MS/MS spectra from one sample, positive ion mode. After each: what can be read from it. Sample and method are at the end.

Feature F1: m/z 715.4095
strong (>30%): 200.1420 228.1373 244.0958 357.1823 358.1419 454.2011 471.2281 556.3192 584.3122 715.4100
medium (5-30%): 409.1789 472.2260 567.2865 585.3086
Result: Formula candidates: C46H55N2O5+ (score 0.26, explains 88%). Retention time: 3.9 min.

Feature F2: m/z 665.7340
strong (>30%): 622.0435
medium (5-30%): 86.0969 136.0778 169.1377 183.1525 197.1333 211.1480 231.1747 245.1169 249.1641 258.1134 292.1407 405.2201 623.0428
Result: By mass alone: 86.0969 C5H12N+. Retention time: 5.0 min.

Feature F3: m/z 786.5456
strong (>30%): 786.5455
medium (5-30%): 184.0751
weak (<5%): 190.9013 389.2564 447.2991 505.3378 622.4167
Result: Best ion formula, uncertain: C46H77NO7P+. A better scan would help confirm this. Confidence 0.65. Retention time: 10.1 min.
Peaks: 184.0751: C12H10NO+ | 389.2564: C23H35NO4+• | 622.4167: C39H59O4P+• | 786.5455: C46H77NO7P+ precursor

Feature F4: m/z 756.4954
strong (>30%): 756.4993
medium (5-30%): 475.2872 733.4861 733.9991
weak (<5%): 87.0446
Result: Best ion formula, uncertain: C44H71NO7P+. A better scan would help confirm this. Retention time: 10.3 min.

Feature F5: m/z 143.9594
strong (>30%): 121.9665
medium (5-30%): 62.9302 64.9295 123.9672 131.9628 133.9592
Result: Reads as inorganic or metal-containing ion. Confidence 0.80. Retention time: 11.7 min.

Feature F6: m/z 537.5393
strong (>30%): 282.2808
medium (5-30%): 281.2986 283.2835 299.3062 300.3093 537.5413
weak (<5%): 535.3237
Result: The ion is C34H69N2O2+. Retention time: 12.0 min.

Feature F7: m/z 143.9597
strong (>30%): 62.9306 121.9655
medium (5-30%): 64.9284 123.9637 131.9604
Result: Reads as inorganic or metal-containing ion. Confidence 0.80. Retention time: 12.4 min.

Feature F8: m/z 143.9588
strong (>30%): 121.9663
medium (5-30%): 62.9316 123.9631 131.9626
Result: Reads as inorganic or metal-containing ion. Confidence 0.80. Retention time: 12.7 min.

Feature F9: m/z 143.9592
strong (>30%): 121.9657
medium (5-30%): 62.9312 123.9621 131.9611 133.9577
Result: Reads as inorganic or metal-containing ion. Confidence 0.80. Retention time: 12.8 min.

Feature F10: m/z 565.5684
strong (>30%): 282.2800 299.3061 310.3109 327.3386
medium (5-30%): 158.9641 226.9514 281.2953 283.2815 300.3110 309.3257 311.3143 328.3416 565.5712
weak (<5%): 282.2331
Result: Tentatively N-[2-(hexadecanoylamino)ethyl]octadecanamide, CCCCCCCCCCCCCCCCCC(=O)NCCNC(=O)CCCCCCCCCCCCCCC or a related isomer (C36H72N2O2, [M+H]+). Likely class: Fatty Acyls. Confidence 0.58. Retention time: 13.1 min.
Peaks: 281.2953: C18H37N2+ | 282.2800: C18H36NO+ | 299.3061: C18H39N2O+ | 309.3257: C20H41N2+ | 310.3109: C20H40NO+ | 327.3386: C20H43N2O+ | 565.5712: C36H73N2O2+ precursor
Candidates for C36H72N2O2 [M+H]+, with the chance of each: N-[2-(hexadecanoylamino)ethyl]octadecanamide, CCCCCCCCCCCCCCCCCC(=O)NCCNC(=O)CCCCCCCCCCCCCCC: 58% | other: 42%

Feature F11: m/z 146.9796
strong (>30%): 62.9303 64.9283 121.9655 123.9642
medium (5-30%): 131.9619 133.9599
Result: Reads as inorganic or metal-containing ion. Confidence 0.80. Retention time: 13.1 min.

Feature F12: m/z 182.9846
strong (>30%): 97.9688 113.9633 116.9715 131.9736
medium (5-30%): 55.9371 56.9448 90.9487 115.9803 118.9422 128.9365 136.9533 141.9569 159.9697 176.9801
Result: Reads as inorganic or metal-containing ion. Confidence 0.80. Retention time: 13.4 min.

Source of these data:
Source given for the study: food fermentation metagenome
Acquired on: maXis
Preparation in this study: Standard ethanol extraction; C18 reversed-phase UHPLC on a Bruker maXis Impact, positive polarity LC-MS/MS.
Extract: ethanol
Method: C18 RP-UHPLC, positive, maXis Impact
Material: sarro di bufala cheese
Food category: Cheese_buffalo_curd
Study: GFOP - Food - Plate7 cheese
Keywords: Global FoodOmics Food cheese untargeted
